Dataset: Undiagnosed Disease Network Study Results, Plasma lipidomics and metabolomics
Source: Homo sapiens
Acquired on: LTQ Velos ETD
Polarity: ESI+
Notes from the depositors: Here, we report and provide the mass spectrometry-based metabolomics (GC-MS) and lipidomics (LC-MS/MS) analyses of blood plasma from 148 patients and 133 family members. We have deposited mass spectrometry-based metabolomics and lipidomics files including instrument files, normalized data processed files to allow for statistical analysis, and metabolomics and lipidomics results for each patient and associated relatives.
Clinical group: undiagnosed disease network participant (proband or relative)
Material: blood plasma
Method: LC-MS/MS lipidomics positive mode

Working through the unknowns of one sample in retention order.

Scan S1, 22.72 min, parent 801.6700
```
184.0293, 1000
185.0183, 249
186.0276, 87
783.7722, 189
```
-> Ion formula probably C46H92N2O6P+. What was isolated is the M+2 isotope of that ion.

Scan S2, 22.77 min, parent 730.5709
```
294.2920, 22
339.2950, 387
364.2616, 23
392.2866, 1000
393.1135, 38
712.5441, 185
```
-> Ion formula C41H81NO7P+; adduct and structure open. This scan alone may not settle the call.

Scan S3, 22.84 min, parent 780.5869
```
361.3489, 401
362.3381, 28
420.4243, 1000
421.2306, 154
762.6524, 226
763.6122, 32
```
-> Ion formula probably C45H83NO7P+. Some main peaks are unassigned, so the spectrum may be mixed.

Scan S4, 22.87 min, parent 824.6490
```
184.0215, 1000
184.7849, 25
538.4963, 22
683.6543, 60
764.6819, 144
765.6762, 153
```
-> Ion formula probably C48H91NO7P+. This scan alone may not settle the call. Some main peaks are unassigned, so the spectrum may be mixed.

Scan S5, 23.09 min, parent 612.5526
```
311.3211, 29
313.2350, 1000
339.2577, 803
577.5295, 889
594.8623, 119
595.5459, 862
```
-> Ion formula probably C37H74NO5+. Some main peaks are unassigned, so the spectrum may be mixed.

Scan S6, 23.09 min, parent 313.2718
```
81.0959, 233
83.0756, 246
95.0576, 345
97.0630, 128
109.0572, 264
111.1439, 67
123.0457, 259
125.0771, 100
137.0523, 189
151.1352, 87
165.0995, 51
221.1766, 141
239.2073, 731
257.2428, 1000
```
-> Ion formula probably C19H37O3+. This scan alone may not settle the call. Some main peaks are unassigned, so the spectrum may be mixed.

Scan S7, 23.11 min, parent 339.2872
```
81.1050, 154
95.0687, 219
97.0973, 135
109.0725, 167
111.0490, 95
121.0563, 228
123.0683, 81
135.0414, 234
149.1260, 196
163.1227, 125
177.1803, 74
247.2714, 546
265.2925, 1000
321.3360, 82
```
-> Ion formula C21H39O3+; adduct and structure open. This scan alone may not settle the call. Some main peaks are unassigned, so the spectrum may be mixed.

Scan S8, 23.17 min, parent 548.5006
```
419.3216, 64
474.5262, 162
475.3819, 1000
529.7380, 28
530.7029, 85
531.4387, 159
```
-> Ion formula C35H66NO3+; adduct and structure open. This scan alone may not settle the call. Some main peaks are unassigned, so the spectrum may be mixed.

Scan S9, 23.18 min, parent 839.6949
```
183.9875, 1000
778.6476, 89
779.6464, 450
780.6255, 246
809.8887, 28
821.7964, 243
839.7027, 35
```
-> Ion formula probably C49H96N2O6P+. This scan alone may not settle the call.

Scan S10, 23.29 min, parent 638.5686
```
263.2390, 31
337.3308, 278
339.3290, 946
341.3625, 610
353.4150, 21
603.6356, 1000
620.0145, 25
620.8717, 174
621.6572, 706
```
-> Ion formula C39H76NO5+; adduct and structure open. This scan alone may not settle the call. Some main peaks are unassigned, so the spectrum may be mixed.

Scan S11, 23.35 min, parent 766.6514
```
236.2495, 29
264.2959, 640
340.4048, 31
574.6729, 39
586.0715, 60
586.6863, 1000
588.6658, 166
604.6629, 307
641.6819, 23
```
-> Ion formula C46H88NO7+; adduct and structure open. This scan alone may not settle the call. Some main peaks are unassigned, so the spectrum may be mixed.

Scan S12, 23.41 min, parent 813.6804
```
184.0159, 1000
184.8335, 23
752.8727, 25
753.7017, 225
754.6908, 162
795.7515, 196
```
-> Tentatively the lipid SM 42:2;O2 (C47H93N2O6P, [M+H]+). This scan alone may not settle the call.
Fragment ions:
- 184.0159 C7H7NO3P+

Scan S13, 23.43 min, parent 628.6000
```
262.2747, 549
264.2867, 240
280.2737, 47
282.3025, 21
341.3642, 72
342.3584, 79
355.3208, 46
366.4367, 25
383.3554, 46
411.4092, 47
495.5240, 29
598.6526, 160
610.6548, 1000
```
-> Ion formula C42H78NO2+; adduct and structure open. This scan alone may not settle the call. Some main peaks are unassigned, so the spectrum may be mixed.

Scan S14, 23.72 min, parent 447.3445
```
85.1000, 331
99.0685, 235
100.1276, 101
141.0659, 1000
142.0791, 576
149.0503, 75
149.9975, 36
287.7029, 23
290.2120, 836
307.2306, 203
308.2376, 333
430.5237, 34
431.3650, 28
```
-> Ion formula probably C28H47O4+. This scan alone may not settle the call. Some main peaks are unassigned, so the spectrum may be mixed.

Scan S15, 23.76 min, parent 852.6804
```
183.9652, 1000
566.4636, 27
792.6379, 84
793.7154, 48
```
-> Ion formula probably C50H95NO7P+. This scan alone may not settle the call.

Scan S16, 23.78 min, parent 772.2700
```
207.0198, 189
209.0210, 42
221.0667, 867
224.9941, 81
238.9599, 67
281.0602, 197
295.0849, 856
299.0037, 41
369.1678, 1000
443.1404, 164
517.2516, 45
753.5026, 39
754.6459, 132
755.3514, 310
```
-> Likely siloxane background ion. This scan alone may not settle the call.

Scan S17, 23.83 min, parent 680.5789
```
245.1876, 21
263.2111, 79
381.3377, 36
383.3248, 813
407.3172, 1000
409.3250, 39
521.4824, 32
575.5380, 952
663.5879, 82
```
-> Ion formula probably C41H78NO6+.

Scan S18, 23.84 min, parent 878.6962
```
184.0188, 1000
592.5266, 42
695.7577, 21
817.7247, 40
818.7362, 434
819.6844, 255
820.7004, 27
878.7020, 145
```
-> Ion formula probably C52H97NO7P+. This scan alone may not settle the call. Some main peaks are unassigned, so the spectrum may be mixed.

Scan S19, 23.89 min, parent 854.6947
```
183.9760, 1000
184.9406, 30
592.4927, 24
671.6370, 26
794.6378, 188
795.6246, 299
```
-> C50H97NO7P+; most likely C50H96NO7P as [M+H]+. No structure assigned. This scan alone may not settle the call.
Fragment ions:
- 794.6378 C47H89NO6P+ (loss of C3H8O)
- 795.6246 C47H88O7P+ (loss of C3H9N)

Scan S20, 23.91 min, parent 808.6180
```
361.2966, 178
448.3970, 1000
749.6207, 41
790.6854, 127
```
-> Ion formula C47H87NO7P+; adduct and structure open. This scan alone may not settle the call.

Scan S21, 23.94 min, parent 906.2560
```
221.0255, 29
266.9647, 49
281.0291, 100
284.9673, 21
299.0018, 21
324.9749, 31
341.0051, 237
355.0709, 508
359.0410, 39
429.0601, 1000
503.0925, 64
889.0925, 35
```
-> Likely siloxane background ion. This scan alone may not settle the call.

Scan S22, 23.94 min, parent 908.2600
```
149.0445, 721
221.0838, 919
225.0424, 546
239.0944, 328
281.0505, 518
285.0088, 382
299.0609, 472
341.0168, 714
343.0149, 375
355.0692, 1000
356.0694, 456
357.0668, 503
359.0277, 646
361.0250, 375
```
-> By mass alone: 149.0445 C5H9O5+. No confident formula. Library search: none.

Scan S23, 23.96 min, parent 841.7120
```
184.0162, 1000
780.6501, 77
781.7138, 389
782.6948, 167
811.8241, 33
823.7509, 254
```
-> Likely the lipid SM 44:2;O2 (C49H97N2O6P, [M+H]+). This scan alone may not settle the call.
Fragment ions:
- 184.0162 C7H7NO3P+

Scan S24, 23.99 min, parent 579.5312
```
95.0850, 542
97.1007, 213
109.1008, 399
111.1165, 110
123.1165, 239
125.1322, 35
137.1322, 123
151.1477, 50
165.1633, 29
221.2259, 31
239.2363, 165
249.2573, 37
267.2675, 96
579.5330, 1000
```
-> Ion formula probably C37H71O4+.
Fragment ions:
- 95.0850 C7H11+
- 97.1007 C7H13+
- 109.1008 C8H13+
- 111.1165 C8H15+
- 123.1165 C9H15+
- 125.1322 C9H17+
- 137.1322 C10H17+
- 151.1477 C11H19+
- 165.1633 C12H21+
- 221.2259 C16H29+
- 239.2363 C16H31O+
- 249.2573 C18H33+
- 267.2675 C18H35O+
- 579.5330 precursor

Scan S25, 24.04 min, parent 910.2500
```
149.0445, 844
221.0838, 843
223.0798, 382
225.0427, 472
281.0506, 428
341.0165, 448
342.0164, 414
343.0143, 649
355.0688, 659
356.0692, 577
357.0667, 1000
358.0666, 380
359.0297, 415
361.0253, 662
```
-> By mass alone: 149.0445 C5H9O5+. No confident formula. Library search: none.

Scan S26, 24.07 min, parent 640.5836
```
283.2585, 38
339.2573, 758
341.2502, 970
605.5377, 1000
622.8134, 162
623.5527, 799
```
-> C39H78NO5+; most likely C39H74O5 as [M+NH4]+. No structure assigned.

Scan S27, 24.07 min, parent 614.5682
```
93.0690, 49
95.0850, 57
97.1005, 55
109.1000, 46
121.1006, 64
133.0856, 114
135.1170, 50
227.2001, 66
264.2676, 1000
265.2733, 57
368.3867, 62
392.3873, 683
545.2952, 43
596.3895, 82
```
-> Ion formula probably C37H76NO5+.
Fragment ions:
- 93.0690 C7H9+
- 95.0850 C7H11+
- 97.1005 C7H13+
- 109.1000 C8H13+
- 121.1006 C9H13+
- 135.1170 C10H15+
- 227.2001 C14H27O2+
- 264.2676 C18H34N+
- 368.3867 C24H50NO+

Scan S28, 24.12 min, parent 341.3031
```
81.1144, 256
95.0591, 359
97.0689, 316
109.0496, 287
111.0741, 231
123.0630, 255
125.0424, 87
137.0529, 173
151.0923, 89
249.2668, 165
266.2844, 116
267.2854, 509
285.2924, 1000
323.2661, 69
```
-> Ion formula probably C21H41O3+. This scan alone may not settle the call. Some main peaks are unassigned, so the spectrum may be mixed.

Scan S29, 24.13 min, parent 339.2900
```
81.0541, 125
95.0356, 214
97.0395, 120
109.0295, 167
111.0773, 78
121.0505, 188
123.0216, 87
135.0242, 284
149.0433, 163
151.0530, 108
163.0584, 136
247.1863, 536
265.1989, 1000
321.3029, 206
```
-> By mass alone: 121.0505 C5H5N4+, 97.0395 C4H5N2O+. No confident formula. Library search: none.
